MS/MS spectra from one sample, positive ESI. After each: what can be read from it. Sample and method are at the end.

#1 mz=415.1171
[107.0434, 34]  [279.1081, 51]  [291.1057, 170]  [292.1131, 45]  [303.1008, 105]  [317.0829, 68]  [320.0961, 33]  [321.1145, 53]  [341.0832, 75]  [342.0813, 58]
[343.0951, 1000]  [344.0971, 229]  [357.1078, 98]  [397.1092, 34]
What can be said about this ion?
Best ion formula, uncertain: C23H20NaO6+. This ion alone may not settle the call. RT = 3.9 min.
Fragment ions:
- 341.0832 C22H13O4+
- 321.1145 C20H17O4+
- 317.0829 C20H13O4+

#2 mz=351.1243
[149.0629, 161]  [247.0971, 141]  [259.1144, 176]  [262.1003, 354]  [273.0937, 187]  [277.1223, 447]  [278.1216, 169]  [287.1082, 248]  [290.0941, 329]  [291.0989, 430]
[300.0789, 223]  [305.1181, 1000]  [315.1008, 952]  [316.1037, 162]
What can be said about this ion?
Likely formula C21H18O5 ([M+H]+, ion C21H19O5+). RT = 3.8 min.
Fragment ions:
- 315.1008 C21H15O3+
- 305.1181 C20H17O3+
- 291.0989 C19H15O3+
- 287.1082 C20H15O2+
- 277.1223 C19H17O2+
- 273.0937 C19H13O2+
- 259.1144 C19H15O+
- 247.0971 C14H15O4+

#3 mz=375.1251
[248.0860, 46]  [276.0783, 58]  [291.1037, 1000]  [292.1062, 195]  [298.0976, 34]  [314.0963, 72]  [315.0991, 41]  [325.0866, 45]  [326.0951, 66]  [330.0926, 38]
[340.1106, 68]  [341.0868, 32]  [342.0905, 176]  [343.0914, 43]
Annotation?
Ranked ion formulas (unconfirmed): C19H21FN2O3P+ (score 0.33, explains 100%). RT = 3.5 min

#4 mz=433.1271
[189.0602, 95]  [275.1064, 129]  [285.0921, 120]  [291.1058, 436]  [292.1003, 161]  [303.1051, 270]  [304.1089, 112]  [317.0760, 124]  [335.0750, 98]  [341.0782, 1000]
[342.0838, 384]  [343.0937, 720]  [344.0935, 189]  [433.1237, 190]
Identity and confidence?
Ranked ion formulas (unconfirmed): C20H21N2O9+ (score 0.19, explains 93%); C21H25N2O4S2+ (score 0.10, explains 100%). RT = 3.3 min

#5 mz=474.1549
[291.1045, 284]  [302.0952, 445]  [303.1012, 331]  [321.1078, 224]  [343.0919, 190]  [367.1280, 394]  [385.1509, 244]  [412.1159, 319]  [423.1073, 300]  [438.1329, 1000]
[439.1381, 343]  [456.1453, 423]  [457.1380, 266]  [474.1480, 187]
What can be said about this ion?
[M+H]+ of C27H23NO7; a weak lead is Lugdunomycin, COc1cccc2c1C(O)C13CC(O)CC1(C(=O)NC3=O)C21Oc2cc(C)cc3ccc(O)c1c23 or something close to it. Likely class: Aryltetralin lignans. RT = 3.4 min.
Fragment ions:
- 456.1453 C27H22NO6+
- 438.1329 C27H20NO5+
- 412.1159 C25H18NO5+
- 303.1012 C20H15O3+
Chance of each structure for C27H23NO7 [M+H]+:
- Lugdunomycin, COc1cccc2c1C(O)C13CC(O)CC1(C(=O)NC3=O)C21Oc2cc(C)cc3ccc(O)c1c23 (0.39)
- other (0.61)

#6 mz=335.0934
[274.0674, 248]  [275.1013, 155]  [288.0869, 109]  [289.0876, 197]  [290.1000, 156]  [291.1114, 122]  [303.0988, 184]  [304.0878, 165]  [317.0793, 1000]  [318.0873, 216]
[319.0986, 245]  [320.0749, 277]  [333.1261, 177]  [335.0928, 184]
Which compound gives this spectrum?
Likely formula C20H14O5 ([M+H]+, ion C20H15O5+). RT = 3.7 min

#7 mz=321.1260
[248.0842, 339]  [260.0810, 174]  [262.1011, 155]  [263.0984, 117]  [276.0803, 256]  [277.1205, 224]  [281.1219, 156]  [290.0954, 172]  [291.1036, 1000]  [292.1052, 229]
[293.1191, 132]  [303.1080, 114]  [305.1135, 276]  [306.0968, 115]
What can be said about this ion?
Ranked ion formulas (unconfirmed): C19H17N2O3+ (score 0.56, explains 68%); C11H21N4O5S+ (score 0.08, explains 73%). Top candidate: [M+H]+ of C19H16N2O3. RT = 3.7 min

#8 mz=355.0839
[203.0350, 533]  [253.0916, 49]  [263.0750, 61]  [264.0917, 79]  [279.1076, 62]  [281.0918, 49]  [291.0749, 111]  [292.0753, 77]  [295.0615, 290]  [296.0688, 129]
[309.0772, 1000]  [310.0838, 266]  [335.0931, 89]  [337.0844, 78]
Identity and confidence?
Likely formula C19H14O7 ([M+H]+, ion C19H15O7+). RT = 3.3 min.
Fragment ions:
- 309.0772 C18H13O5+
- 295.0615 C17H11O5+
- 203.0350 C11H7O4+

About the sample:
Species: Streptomyces sp. QL37
Acquired on: microTOF LC
Preparation in this study: Culture extracts diluted 1:10 and analysed by microTOF LC-MS; media controls diluted 1:10 or 1:100.
Study design: Extracts of Streptomyces sp. QL37 wild type, lug gene mutants and strains with lug genes expressed from an ermE promoter were grown on MM and R5 media and analysed alongside media controls and a lugdunomycin standard. The design tests the role of lug genes in lugdunomycin production.
Medium: minimal medium (MM)
Genotype: wild type
Project: Streptomyces species QL37 standards
